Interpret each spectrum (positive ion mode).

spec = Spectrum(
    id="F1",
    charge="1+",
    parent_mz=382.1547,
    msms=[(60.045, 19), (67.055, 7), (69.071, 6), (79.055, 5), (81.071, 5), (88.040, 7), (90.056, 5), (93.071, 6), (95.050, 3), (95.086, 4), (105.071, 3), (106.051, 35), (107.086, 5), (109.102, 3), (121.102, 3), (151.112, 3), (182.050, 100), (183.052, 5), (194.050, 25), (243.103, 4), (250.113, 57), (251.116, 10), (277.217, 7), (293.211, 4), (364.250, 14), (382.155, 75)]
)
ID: Likely CSc1nc(NCC=C(C)C)c2ncn(C3OC(CO)C(O)C3O)c2n1 (C16H23N5O4S, [M+H]+). Class: Purine nucleosides. (p = 0.72). RT = 15.6 min.
Chance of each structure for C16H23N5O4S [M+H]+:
- CSc1nc(NCC=C(C)C)c2ncn(C3OC(CO)C(O)C3O)c2n1 72%
- other 28%
Fragment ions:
- 60.045 C2H6NO+
- 67.055 C5H7+
- 69.071 C5H9+
- 79.055 C6H7+
- 81.071 C6H9+
- 88.040 C3H6NO2+
- 90.056 C3H8NO2+
- 93.071 C7H9+
- 95.086 C7H11+
- 106.051 C3H8NO3+
- 107.086 C8H11+
- 182.050 C6H8N5S+
- 194.050 C7H8N5S+
- 250.113 C11H16N5S+
- 382.155 C16H24N5O4S+ (precursor)

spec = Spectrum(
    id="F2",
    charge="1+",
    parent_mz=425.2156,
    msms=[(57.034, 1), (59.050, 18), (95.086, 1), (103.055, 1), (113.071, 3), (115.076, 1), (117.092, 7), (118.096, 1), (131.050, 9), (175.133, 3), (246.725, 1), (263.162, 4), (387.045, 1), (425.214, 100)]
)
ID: Neutral losses: C6H10O5 to 263.162. Small ions: 117.092 C6H13O2+, 115.076 C6H11O2+, 113.071 C5H9N2O+. RT = 15.6 min

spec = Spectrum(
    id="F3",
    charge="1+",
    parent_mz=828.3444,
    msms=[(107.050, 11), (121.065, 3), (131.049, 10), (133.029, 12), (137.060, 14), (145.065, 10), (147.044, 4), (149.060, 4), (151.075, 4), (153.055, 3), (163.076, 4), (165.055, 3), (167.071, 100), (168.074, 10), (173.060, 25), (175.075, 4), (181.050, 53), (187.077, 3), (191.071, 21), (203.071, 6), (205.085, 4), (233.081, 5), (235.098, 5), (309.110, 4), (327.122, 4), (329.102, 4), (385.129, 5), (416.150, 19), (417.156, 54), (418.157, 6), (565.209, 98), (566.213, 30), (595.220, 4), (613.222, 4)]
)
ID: [M+NH4]+ of C42H50O16; a weak lead is COc1cc(C(O)C(CO)Oc2c(OC)cc(C3OCC4C(c5cc(OC)c(OC(CO)C(O)c6ccc(O)c(OC)c6)c(OC)c5)OCC34)cc2OC)ccc1O or something close to it. (p = 0.52). RT = 15.6 min.
Chance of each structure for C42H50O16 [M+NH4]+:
- COc1cc(C(O)C(CO)Oc2ccc(C(O)C(CO)Oc3c(OC)cc(C4OCC5C(c6cc(OC)c(O)c(OC)c6)OCC45)cc3OC)cc2OC)ccc1O 20%
- COc1cc(C(O)C(CO)Oc2c(OC)cc(C3OCC4C(c5cc(OC)c(OC(CO)C(O)c6ccc(O)c(OC)c6)c(OC)c5)OCC34)cc2OC)ccc1O 7%
- Phyllostadimer A, COc1cc(C(O)C2COC(c3cc(OC)c(O)c(OC)c3)C(C3COC(C(O)c4ccc(O)c(OC)c4)COC3c3cc(OC)c(O)c(OC)c3)CO2)ccc1O 3%
- other 70%
Fragment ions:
- 107.050 C7H7O+
- 131.049 C9H7O+
- 133.029 C8H5O2+
- 137.060 C8H9O2+
- 145.065 C10H9O+
- 147.044 C9H7O2+
- 151.075 C9H11O2+
- 163.076 C10H11O2+
- 167.071 C9H11O3+
- 173.060 C11H9O2+
- 181.050 C9H9O4+
- 191.071 C11H11O3+
- 203.071 C12H11O3+
- 233.081 C13H13O4+
- 235.098 C13H15O4+
- 416.150 C22H24O8+•
- 417.156 C22H25O8+
- 565.209 C31H33O10+

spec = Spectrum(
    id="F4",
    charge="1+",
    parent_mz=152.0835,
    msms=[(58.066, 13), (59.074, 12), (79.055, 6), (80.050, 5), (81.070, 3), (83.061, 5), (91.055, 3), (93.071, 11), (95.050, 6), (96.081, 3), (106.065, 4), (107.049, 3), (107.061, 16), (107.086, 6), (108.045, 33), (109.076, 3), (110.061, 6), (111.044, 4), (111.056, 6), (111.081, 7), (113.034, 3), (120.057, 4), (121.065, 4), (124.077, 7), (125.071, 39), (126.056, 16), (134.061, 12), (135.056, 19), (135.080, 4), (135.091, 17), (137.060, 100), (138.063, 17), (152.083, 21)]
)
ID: Tentative composition C7H10N3O+. RT = 15.6 min

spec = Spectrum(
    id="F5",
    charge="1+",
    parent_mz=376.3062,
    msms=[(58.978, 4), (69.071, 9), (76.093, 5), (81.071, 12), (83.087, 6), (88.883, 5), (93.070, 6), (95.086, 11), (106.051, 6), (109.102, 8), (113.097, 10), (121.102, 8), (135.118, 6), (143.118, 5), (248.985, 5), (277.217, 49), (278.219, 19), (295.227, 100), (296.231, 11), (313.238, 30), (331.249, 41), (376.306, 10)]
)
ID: Tentative composition C20H42NO5+. (p = 0.89). RT = 15.6 min.
Fragment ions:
- 69.071 C5H9+
- 81.071 C6H9+
- 83.087 C6H11+
- 93.070 C7H9+
- 95.086 C7H11+
- 109.102 C8H13+
- 113.097 C7H13O+
- 121.102 C9H13+
- 135.118 C10H15+
- 295.227 C18H31O3+ (loss of C2H11NO2)
- 331.249 C18H35O5+ (loss of C2H7N)
- 376.306 C20H42NO5+ (precursor)

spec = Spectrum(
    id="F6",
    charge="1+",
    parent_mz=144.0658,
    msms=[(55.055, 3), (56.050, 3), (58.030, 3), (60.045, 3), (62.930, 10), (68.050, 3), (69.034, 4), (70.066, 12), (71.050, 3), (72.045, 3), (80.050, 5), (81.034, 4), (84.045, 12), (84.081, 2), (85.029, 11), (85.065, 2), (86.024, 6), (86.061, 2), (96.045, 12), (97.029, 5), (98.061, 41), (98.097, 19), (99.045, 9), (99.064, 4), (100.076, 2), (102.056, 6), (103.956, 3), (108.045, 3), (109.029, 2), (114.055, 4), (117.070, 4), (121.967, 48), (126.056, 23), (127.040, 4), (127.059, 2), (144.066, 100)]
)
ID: The ion is C6H10NO3+. (p = 1.00). RT = 15.6 min.
Fragment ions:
- 55.055 C4H7+ (loss of C2H3NO3)
- 56.050 C3H6N+ (loss of C3H4O3)
- 58.030 C2H4NO+ (loss of C4H6O2)
- 60.045 C2H6NO+ (loss of C4H4O2)
- 68.050 C4H6N+ (loss of C2H4O3)
- 69.034 C4H5O+ (loss of C2H5NO2)
- 70.066 C4H8N+ (loss of C2H2O3)
- 71.050 C4H7O+ (loss of C2H3NO2)
- 72.045 C3H6NO+ (loss of C3H4O2)
- 80.050 C5H6N+ (loss of CH2O2 + H2O)
- 81.034 C5H5O+ (loss of CH5NO2)
- 84.045 C4H6NO+ (loss of C2H4O2)
- 85.029 C4H5O2+ (loss of C2H5NO)
- 85.065 C5H9O+ (loss of CHNO2)
- 86.024 C3H4NO2+ (loss of C3H6O)
- 86.061 C4H8NO+ (loss of C2H2O2)
- 96.045 C5H6NO+ (loss of CH4O2)
- 97.029 C5H5O2+ (loss of CH5NO)
- 98.061 C5H8NO+ (loss of CH2O2)
- 99.045 C5H7O2+ (loss of CH3NO)
- 100.076 C5H10NO+ (loss of CO2)
- 102.056 C4H8NO2+ (loss of C2H2O)
- 108.045 C6H6NO+ (loss of 2 H2O)
- 109.029 C6H5O2+ (loss of H2O + NH3)
- 114.055 C5H8NO2+ (loss of CH2O)
- 126.056 C6H8NO2+ (loss of H2O)
- 127.040 C6H7O3+ (loss of NH3)
- 144.066 C6H10NO3+ (precursor)

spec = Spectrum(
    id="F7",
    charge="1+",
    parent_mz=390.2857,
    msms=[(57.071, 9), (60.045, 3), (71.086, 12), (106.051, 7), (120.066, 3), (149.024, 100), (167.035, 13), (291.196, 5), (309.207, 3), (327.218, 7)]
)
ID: Tentative composition C20H40NO6+. This spectrum alone may not be enough to confirm it. (p = 0.70). RT = 15.6 min.
Fragment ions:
- 57.071 C4H9+
- 71.086 C5H11+
- 149.024 C8H5O3+
- 167.035 C8H7O4+
- 291.196 C18H27O3+ (loss of C2H13NO3)
- 327.218 C18H31O5+ (loss of C2H9NO)

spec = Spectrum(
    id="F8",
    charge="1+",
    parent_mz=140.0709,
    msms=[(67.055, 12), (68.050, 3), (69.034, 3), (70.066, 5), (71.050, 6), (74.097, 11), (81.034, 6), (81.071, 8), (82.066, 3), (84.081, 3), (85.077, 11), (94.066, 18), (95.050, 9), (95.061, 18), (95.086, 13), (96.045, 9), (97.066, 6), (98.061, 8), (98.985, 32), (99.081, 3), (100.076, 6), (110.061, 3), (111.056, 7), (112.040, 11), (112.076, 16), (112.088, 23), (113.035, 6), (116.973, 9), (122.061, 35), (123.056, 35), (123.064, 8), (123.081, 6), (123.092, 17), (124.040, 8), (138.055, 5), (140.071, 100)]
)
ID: The ion is C7H10NO2+. RT = 15.6 min

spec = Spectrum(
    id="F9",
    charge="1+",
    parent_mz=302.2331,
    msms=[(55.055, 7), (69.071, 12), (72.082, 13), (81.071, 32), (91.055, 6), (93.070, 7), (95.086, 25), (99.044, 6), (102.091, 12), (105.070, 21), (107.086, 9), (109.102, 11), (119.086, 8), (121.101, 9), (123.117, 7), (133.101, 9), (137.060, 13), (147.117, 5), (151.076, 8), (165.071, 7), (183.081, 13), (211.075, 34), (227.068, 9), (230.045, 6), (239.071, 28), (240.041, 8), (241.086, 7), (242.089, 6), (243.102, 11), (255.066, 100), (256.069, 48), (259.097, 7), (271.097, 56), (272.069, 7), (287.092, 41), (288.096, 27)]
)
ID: Tentative composition C16H32NO4+. Another ion of the same compound would help confirm this. Much of the strong signal is not assigned to this ion. RT = 15.6 min

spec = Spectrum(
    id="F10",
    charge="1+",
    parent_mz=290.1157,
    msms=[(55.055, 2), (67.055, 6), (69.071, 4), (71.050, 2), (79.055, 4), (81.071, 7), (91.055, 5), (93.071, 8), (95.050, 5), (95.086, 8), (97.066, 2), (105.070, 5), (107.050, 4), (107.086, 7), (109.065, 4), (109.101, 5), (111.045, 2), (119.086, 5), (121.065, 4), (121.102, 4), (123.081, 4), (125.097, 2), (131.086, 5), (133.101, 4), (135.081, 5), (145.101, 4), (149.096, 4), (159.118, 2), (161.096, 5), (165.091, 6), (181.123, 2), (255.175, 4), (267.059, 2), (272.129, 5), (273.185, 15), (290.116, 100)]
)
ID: The ion is C17H17NNaO2+. Class: Cinnamic acids and derivatives. Another ion of the same compound would help confirm this. (p = 0.97). RT = 15.6 min.
Fragment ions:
- 55.055 C4H7+
- 67.055 C5H7+
- 69.071 C5H9+
- 71.050 C4H7O+
- 79.055 C6H7+
- 81.071 C6H9+
- 91.055 C7H7+
- 93.071 C7H9+
- 95.050 C6H7O+
- 95.086 C7H11+
- 97.066 C6H9O+
- 105.070 C8H9+
- 107.050 C7H7O+
- 107.086 C8H11+
- 109.065 C7H9O+
- 109.101 C8H13+
- 111.045 C6H7O2+
- 119.086 C9H11+
- 121.065 C8H9O+
- 121.102 C9H13+
- 123.081 C8H11O+
- 125.097 C8H13O+
- 131.086 C10H11+
- 133.101 C10H13+
- 135.081 C9H11O+
- 145.101 C11H13+
- 149.096 C10H13O+
- 159.118 C12H15+
- 161.096 C11H13O+
- 165.091 C10H13O2+
- 290.116 C17H17NNaO2+ (precursor)

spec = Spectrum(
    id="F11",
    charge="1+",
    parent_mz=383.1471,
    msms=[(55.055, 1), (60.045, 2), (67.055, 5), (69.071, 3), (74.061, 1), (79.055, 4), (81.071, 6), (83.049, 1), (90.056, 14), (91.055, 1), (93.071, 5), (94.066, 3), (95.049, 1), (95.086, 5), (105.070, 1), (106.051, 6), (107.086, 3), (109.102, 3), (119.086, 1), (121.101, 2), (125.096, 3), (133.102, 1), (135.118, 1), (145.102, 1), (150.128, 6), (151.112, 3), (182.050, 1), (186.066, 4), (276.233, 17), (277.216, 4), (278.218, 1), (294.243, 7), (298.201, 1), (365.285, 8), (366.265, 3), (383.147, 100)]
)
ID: Ion C20H24NaO6+, likely [M+Na]+ of C20H24O6; structure open. RT = 15.6 min

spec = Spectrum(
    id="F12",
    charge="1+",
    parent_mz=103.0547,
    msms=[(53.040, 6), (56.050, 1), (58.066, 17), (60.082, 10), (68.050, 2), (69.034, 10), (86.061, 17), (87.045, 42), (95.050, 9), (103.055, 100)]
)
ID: The ion is C8H7+. May be an in-source fragment. RT = 15.7 min

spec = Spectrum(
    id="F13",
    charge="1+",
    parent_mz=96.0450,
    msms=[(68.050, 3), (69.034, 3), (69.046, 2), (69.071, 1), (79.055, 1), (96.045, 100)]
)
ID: Tentative composition C5H6NO+. (p = 0.64). RT = 15.7 min.
Fragment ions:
- 68.050 C4H6N+ (loss of CO)
- 69.034 C4H5O+ (loss of HCN)
- 96.045 C5H6NO+ (precursor)

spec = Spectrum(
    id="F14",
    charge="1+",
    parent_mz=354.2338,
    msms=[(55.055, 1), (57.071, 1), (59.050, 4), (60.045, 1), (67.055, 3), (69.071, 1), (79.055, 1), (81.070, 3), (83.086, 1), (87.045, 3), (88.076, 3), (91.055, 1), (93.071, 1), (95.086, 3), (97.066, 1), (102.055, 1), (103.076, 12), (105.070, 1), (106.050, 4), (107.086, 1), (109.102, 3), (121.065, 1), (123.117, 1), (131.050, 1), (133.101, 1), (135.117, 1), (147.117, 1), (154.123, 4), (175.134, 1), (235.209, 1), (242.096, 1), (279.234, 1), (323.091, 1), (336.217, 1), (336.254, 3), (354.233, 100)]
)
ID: Small ions: 147.117 C11H15+, 135.117 C10H15+, 133.101 C10H13+, 123.117 C9H15+, 109.102 C8H13+, 107.086 C8H11+, 106.050 C3H8NO3+, 105.070 C8H9+, 103.076 C5H11O2+, 102.055 C4H8NO2+, 97.066 C6H9O+, 95.086 C7H11+, 93.071 C7H9+, 91.055 C7H7+, 88.076 C4H10NO+, 87.045 C4H7O2+, 83.086 C6H11+, 81.070 C6H9+, 79.055 C6H7+, 69.071 C5H9+, 67.055 C5H7+, 60.045 C2H6NO+, 59.050 C3H7O+. RT = 15.7 min

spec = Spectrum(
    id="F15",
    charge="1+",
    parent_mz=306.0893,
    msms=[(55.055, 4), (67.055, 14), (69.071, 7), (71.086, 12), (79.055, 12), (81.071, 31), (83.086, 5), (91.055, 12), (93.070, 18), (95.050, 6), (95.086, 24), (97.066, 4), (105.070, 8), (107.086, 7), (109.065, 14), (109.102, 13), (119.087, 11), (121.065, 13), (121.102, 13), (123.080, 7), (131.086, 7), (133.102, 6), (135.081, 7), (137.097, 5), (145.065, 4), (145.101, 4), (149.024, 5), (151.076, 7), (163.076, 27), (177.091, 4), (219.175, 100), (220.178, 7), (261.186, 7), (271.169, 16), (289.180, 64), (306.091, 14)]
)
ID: Tentative composition C17H17KNO2+. Another ion of the same compound would help confirm this. (p = 0.78). RT = 15.7 min.
Fragment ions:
- 55.055 C4H7+
- 67.055 C5H7+
- 69.071 C5H9+
- 71.086 C5H11+
- 79.055 C6H7+
- 81.071 C6H9+
- 83.086 C6H11+
- 91.055 C7H7+
- 93.070 C7H9+
- 95.050 C6H7O+
- 95.086 C7H11+
- 97.066 C6H9O+
- 105.070 C8H9+
- 107.086 C8H11+
- 109.065 C7H9O+
- 109.102 C8H13+
- 119.087 C9H11+
- 121.065 C8H9O+
- 121.102 C9H13+
- 123.080 C8H11O+
- 131.086 C10H11+
- 133.102 C10H13+
- 135.081 C9H11O+
- 137.097 C9H13O+
- 145.065 C10H9O+
- 145.101 C11H13+
- 151.076 C9H11O2+
- 163.076 C10H11O2+
- 177.091 C11H13O2+
- 306.091 C17H17KNO2+ (precursor)

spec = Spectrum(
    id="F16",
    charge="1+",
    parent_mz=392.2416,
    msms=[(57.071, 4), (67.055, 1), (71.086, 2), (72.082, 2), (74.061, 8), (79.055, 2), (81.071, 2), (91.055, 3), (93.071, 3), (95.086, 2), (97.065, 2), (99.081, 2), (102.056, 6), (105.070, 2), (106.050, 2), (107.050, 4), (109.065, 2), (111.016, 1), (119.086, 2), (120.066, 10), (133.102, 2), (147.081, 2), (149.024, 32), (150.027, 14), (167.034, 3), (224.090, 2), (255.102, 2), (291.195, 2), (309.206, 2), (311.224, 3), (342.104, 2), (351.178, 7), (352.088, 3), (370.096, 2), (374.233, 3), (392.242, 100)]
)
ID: Tentative composition C20H35NNaO5+. Another ion of the same compound would help confirm this. (p = 0.73). RT = 15.7 min.
Fragment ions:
- 57.071 C4H9+
- 67.055 C5H7+
- 71.086 C5H11+
- 72.082 C4H10N+
- 74.061 C3H8NO+
- 79.055 C6H7+
- 81.071 C6H9+
- 91.055 C7H7+
- 93.071 C7H9+
- 95.086 C7H11+
- 97.065 C6H9O+
- 99.081 C6H11O+
- 102.056 C4H8NO2+
- 105.070 C8H9+
- 106.050 C3H8NO3+
- 107.050 C7H7O+
- 109.065 C7H9O+
- 119.086 C9H11+
- 120.066 C4H10NO3+
- 133.102 C10H13+
- 147.081 C10H11O+
- 149.024 C8H5O3+
- 224.090 C9H15NNaO4+
- 291.195 C16H28NaO3+
- 309.206 C16H30NaO4+ (loss of C4H5NO)
- 374.233 C20H33NNaO4+ (loss of H2O)
- 392.242 C20H35NNaO5+ (precursor)

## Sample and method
Species: Cyrtopodium glutiniferum
MS platform: Q Exactive Plus
Preparation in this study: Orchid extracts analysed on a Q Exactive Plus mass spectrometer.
Data set: Cyrtopodium glutiniferum Atlantic Forest
